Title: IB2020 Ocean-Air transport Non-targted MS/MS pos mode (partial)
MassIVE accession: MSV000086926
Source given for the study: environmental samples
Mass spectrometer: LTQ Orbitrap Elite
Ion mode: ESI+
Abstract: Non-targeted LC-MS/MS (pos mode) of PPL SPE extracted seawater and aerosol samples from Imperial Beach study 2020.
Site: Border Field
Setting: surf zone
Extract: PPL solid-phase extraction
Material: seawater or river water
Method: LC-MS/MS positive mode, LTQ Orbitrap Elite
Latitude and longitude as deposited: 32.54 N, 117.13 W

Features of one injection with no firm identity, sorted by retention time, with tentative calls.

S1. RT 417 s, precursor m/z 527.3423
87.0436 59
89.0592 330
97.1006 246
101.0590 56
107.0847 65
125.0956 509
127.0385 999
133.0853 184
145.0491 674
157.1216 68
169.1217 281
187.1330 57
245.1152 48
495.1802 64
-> Ion formula probably C25H51O11+. This ion alone may not settle the call.
Peaks: 87.0436 C4H7O2+ | 89.0592 C4H9O2+ | 97.1006 C7H13+ | 101.0590 C5H9O2+ | 107.0847 C8H11+ | 125.0956 C8H13O+ | 127.0385 C6H7O3+ | 133.0853 C6H13O3+ | 145.0491 C6H9O4+ | 157.1216 C9H17O2+ | 169.1217 C10H17O2+ | 245.1152 C15H17O3+

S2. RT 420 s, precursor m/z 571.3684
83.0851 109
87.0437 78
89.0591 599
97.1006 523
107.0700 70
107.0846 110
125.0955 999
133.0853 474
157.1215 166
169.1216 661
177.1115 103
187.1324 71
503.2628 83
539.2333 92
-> Ion formula probably C27H55O12+.
Peaks: 83.0851 C6H11+ | 87.0437 C4H7O2+ | 89.0591 C4H9O2+ | 97.1006 C7H13+ | 107.0700 C4H11O3+ | 107.0846 C8H11+ | 125.0955 C8H13O+ | 133.0853 C6H13O3+ | 157.1215 C9H17O2+ | 169.1216 C10H17O2+ | 177.1115 C8H17O4+ | 187.1324 C10H19O3+

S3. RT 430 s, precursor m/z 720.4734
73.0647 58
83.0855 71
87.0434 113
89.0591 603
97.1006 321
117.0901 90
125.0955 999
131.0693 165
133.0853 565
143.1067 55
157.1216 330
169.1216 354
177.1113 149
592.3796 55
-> Tentative formulas, best first: C33H70NO15+ 0.51. If right, neutral C33H66O15, [M+NH4]+. Assuming C33H70NO15+: fragments: 177.1113 C8H17O4+, 169.1216 C10H17O2+, 157.1216 C9H17O2+, 143.1067 C8H15O2+, 133.0853 C6H13O3+, 131.0693 C6H11O3+, 125.0955 C8H13O+, 117.0901 C6H13O2+, 97.1006 C7H13+, 89.0591 C4H9O2+, 87.0434 C4H7O2+, 83.0855 C6H11+, 73.0647 C4H9O+.

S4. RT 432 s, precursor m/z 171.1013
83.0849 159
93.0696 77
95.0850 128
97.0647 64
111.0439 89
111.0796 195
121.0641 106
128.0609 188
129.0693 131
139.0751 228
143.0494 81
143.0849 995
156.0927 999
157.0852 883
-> Ion C9H15O3+, likely [M+H]+ of C9H14O3; structure open.

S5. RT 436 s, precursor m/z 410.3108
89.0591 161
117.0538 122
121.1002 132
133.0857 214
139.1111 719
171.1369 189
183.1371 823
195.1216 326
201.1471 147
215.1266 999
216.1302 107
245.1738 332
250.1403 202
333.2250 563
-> Ion formula probably C20H44NO7+. This ion alone may not settle the call.
Peaks: 89.0591 C4H9O2+ | 117.0538 C5H9O3+ | 121.1002 C9H13+ | 133.0857 C6H13O3+ | 139.1111 C9H15O+ | 171.1369 C10H19O2+ | 183.1371 C11H19O2+ | 195.1216 C8H19O5+ | 201.1471 C11H21O3+ | 215.1266 C11H19O4+ (loss of C9H25NO3) | 333.2250 C17H33O6+ (loss of C3H11NO)

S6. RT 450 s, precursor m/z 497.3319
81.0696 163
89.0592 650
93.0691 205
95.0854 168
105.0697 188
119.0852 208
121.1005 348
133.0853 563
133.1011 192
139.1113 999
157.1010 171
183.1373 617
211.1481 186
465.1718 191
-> Ion formula probably C24H49O10+. This ion alone may not settle the call.
Peaks: 81.0696 C6H9+ | 89.0592 C4H9O2+ | 93.0691 C7H9+ | 95.0854 C7H11+ | 105.0697 C8H9+ | 119.0852 C9H11+ | 121.1005 C9H13+ | 133.0853 C6H13O3+ | 133.1011 C10H13+ | 139.1113 C9H15O+ | 157.1010 C12H13+ | 183.1373 C11H19O2+ | 211.1481 C16H19+

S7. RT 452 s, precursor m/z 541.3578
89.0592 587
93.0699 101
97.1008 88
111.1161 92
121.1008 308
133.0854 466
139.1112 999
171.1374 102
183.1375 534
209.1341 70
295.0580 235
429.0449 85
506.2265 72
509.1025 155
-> Ion C26H53O11+, likely [M+H]+ of C26H52O11; structure open.
Peaks: 89.0592 C4H9O2+ | 93.0699 C7H9+ | 97.1008 C7H13+ | 111.1161 C8H15+ | 121.1008 C9H13+ | 133.0854 C6H13O3+ | 139.1112 C9H15O+ | 171.1374 C10H19O2+ | 183.1375 C11H19O2+
Possible structures for C26H52O11 [M+H]+ (probability): 13% COC(=O)CCCCCCCCOCCOCCOCCOCCOCCOCCOCCOCCO (in silico) | 87% something else

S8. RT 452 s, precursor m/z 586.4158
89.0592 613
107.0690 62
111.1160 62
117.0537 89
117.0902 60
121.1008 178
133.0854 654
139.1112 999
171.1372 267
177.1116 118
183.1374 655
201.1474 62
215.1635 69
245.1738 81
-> Ion C28H60NO11+, likely [M+NH4]+ of C28H56O11; structure open. This scan alone may not settle the call.
Peaks: 89.0592 C4H9O2+ | 107.0690 C4H11O3+ | 111.1160 C8H15+ | 117.0537 C5H9O3+ | 117.0902 C6H13O2+ | 121.1008 C9H13+ | 133.0854 C6H13O3+ | 139.1112 C9H15O+ | 171.1372 C10H19O2+ | 177.1116 C8H17O4+ | 183.1374 C11H19O2+ | 201.1474 C11H21O3+ | 215.1635 C12H23O3+ | 245.1738 C13H25O4+

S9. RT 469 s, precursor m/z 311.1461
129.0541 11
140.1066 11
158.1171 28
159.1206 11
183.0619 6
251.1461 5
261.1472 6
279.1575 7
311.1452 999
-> Ion formula probably C14H24NaO6+. This ion alone may not settle the call.

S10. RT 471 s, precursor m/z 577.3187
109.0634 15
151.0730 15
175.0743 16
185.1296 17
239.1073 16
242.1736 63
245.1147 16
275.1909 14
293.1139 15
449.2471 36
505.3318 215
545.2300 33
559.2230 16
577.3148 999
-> Unknown.

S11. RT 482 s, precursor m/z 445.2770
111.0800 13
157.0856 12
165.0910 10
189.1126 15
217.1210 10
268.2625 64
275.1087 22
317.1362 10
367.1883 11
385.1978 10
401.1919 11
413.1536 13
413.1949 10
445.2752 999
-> Ion formula probably C21H42NaO8+. This ion alone may not settle the call.

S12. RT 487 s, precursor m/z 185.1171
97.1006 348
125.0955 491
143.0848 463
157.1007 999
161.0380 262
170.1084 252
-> Ion formula probably C10H17O3+. The call may need more than this one scan.

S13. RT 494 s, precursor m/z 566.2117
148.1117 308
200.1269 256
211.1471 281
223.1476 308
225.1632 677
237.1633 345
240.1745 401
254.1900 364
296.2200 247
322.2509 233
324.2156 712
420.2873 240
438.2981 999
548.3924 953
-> Low-mass fragments fit 148.1117 C10H14N+.

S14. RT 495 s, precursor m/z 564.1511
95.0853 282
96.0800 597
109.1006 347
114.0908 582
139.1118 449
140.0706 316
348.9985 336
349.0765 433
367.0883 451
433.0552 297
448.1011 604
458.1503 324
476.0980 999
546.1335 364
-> Low-mass fragments fit 114.0908 C6H12NO+, 109.1006 C8H13+, 96.0800 C6H10N+, 95.0853 C7H11+.

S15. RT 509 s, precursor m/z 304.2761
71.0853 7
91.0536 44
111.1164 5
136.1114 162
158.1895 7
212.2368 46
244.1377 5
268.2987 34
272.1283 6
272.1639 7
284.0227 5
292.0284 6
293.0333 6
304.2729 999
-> Losses from the precursor: HCl to 268.2987. Low-mass fragments fit 91.0536 C7H7+. Tentative formulas, best first: C18H39ClN+ 0.10.

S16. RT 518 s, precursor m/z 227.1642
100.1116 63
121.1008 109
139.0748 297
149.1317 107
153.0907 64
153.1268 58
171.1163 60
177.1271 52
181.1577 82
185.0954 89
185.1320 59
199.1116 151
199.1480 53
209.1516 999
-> Ion C13H23O3+, likely [M+H]+ of C13H22O3; structure open.

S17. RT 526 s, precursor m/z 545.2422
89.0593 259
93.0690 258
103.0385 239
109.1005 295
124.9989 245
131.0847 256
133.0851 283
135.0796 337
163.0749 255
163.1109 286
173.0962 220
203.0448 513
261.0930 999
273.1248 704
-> Possibly a dimer of the ion at 273.1248. Low-mass fragments fit 163.1109 C11H15O+, 135.0796 C9H11O+, 133.0851 C6H13O3+, 131.0847 C10H11+, 109.1005 C8H13+, 103.0385 C4H7O3+, 93.0690 C7H9+, 89.0593 C4H9O2+.

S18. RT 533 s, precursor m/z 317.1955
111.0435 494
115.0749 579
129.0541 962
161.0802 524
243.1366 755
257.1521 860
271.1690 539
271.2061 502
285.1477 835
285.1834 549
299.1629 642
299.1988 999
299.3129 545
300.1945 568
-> Ion formula probably C16H29O6+. The call may need more than this one scan.

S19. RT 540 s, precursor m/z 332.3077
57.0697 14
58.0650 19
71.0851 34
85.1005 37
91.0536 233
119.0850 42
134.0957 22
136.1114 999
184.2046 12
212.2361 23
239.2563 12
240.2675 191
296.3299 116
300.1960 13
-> Losses from the precursor: HCl to 296.3299. Low-mass fragments fit 91.0536 C7H7+.

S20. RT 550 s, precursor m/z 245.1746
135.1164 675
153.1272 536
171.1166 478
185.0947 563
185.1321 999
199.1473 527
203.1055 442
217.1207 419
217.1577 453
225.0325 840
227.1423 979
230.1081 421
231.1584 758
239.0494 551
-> Ion formula probably C13H25O4+. This ion alone may not settle the call.

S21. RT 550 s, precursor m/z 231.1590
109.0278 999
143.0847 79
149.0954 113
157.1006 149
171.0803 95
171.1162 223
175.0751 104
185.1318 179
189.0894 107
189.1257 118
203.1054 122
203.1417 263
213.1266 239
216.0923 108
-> Ion formula probably C12H23O4+. The call may need more than this one scan.

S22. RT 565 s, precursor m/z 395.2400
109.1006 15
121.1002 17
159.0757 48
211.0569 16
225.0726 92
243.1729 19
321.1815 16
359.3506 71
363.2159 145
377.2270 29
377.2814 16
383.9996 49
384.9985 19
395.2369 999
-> Ion formula probably C20H36NaO6+.

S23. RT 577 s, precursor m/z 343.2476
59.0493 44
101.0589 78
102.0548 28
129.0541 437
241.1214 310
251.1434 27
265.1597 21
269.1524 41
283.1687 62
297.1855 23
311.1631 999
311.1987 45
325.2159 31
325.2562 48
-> Low-mass fragments fit 129.0541 C6H9O3+, 101.0589 C5H9O2+.

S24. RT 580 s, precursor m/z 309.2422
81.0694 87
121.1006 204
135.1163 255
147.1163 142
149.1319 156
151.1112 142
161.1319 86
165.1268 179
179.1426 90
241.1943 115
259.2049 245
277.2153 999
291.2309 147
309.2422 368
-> A weak lead: FA 18:3;O methyl ester, C19H32O3, [M+H]+.
Peaks: 81.0694 C6H9+ | 121.1006 C9H13+ (loss of C10H20O3) | 135.1163 C10H15+ (loss of C9H18O3) | 147.1163 C11H15+ (loss of C8H18O3) | 149.1319 C11H17+ (loss of C8H16O3) | 151.1112 C10H15O+ (loss of C9H18O2) | 161.1319 C12H17+ (loss of C7H16O3) | 165.1268 C11H17O+ (loss of C8H16O2) | 179.1426 C12H19O+ (loss of C7H14O2) | 241.1943 C18H25+ (loss of CH8O3) | 259.2049 C18H27O+ (loss of CH6O2) | 277.2153 C18H29O2+ (loss of CH4O) | 291.2309 C19H31O2+ (loss of H2O) | 309.2422 C19H33O3+ precursor

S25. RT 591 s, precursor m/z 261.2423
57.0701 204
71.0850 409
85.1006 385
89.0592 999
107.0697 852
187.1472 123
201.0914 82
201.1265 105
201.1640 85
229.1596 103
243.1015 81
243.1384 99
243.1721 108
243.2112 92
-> Ion formula probably C15H33O3+. The call may need more than this one scan.
Peaks: 57.0701 C4H9+ | 71.0850 C5H11+ (loss of C10H22O3) | 85.1006 C6H13+ (loss of C9H20O3) | 107.0697 C4H11O3+ (loss of C11H22)
Possible structures for C15H32O3 [M+H]+ (probability): 32% 1-[2-(2-methoxyethoxy)ethoxy]decane, CCCCCCCCCCOCCOCCOC | 68% something else

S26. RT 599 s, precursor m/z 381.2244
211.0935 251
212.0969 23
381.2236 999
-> Ion formula probably C19H34NaO6+.
Peaks: 211.0935 C9H16NaO4+ (loss of C10H18O2) | 381.2236 C19H34NaO6+ precursor

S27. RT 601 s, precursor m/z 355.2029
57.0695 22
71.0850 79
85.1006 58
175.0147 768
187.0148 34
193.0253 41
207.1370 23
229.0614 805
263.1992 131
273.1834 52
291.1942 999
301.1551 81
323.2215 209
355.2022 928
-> Ion C19H32O4P+, likely [M+H]+ of C19H31O4P; structure open. Class: Organic phosphoric acids and derivatives. This scan alone may not settle the call.
Peaks: 71.0850 C5H11+ | 85.1006 C6H13+ | 175.0147 C6H8O4P+ (loss of C13H24) | 229.0614 C10H14O4P+ (loss of C9H18) | 301.1551 C15H26O4P+ (loss of C4H6) | 355.2022 C19H32O4P+ precursor

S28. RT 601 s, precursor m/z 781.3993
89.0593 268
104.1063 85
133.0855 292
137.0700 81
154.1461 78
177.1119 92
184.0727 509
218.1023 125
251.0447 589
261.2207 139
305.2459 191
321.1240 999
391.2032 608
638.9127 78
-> Possibly a dimer of the ion at 391.2032. Low-mass fragments fit 137.0700 C7H9N2O+, 133.0855 C6H13O3+, 104.1063 C5H14NO+, 89.0593 C4H9O2+.

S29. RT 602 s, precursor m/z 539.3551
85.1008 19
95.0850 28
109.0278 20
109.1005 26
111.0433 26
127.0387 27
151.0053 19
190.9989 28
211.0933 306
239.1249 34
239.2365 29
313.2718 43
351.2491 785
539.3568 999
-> Tentative formulas, best first: C28H52NaO8+ 0.18.
